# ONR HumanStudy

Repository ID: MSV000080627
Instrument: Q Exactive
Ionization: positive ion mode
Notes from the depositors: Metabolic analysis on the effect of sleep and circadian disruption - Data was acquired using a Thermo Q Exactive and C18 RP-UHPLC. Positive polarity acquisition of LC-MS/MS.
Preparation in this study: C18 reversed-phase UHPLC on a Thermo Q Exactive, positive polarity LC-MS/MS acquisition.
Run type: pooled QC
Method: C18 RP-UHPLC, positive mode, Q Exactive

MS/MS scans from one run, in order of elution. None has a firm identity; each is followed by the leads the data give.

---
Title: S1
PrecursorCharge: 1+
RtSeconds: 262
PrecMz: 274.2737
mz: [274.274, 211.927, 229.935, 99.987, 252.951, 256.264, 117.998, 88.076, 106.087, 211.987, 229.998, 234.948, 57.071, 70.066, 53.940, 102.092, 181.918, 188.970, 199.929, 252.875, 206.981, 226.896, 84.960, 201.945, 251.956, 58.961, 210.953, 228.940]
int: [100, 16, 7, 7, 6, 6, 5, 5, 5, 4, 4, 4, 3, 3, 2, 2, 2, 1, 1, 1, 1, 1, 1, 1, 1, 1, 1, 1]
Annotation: Ion formula C16H36NO2+; adduct and structure open.

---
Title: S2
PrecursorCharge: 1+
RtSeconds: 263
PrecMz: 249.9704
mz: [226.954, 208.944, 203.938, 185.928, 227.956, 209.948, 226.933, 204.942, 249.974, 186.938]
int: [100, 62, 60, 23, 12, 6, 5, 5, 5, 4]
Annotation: Reads as inorganic or metal-containing ion. Estimated probability 0.80.

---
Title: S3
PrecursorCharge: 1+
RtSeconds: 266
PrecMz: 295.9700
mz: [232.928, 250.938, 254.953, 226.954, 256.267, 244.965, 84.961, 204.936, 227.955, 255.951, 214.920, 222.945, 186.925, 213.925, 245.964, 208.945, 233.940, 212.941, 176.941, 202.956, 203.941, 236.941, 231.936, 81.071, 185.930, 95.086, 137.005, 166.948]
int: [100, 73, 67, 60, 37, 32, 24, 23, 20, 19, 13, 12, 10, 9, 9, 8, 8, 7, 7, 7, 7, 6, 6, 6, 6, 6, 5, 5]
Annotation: Reads as inorganic or metal-containing ion. Estimated probability 0.80.

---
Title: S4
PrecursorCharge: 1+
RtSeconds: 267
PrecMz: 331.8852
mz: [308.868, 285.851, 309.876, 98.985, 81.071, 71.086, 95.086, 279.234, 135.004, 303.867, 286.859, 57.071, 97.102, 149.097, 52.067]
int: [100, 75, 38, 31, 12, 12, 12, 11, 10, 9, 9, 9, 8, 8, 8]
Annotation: Reads as inorganic or metal-containing ion. Estimated probability 0.80.

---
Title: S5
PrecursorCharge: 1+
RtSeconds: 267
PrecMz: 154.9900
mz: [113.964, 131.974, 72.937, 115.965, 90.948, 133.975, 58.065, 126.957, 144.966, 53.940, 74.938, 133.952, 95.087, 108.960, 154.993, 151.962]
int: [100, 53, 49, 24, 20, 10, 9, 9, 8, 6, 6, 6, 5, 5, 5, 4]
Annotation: Reads as inorganic or metal-containing ion. Estimated probability 0.80.

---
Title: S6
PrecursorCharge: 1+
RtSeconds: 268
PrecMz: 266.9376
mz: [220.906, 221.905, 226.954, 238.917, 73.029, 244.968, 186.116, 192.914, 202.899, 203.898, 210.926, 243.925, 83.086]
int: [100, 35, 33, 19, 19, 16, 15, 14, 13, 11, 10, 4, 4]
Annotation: Reads as inorganic or metal-containing ion. Estimated probability 0.80.

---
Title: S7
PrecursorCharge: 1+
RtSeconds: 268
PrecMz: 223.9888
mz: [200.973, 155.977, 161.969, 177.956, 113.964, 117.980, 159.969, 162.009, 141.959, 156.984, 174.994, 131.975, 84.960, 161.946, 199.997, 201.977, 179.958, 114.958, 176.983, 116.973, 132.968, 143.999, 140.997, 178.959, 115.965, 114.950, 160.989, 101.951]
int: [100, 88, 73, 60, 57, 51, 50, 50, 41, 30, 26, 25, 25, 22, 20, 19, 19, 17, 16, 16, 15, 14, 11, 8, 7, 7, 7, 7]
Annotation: Reads as inorganic or metal-containing ion. A better scan would help confirm this. Estimated probability 0.78.

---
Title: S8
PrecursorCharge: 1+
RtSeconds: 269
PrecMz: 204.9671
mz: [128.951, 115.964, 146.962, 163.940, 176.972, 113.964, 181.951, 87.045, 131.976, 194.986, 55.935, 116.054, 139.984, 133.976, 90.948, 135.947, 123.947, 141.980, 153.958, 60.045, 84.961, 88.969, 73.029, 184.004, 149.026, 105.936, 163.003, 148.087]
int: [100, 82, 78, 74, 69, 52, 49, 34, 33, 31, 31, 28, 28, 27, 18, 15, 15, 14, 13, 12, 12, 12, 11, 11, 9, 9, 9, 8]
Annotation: Reads as inorganic or metal-containing ion. Estimated probability 0.80.
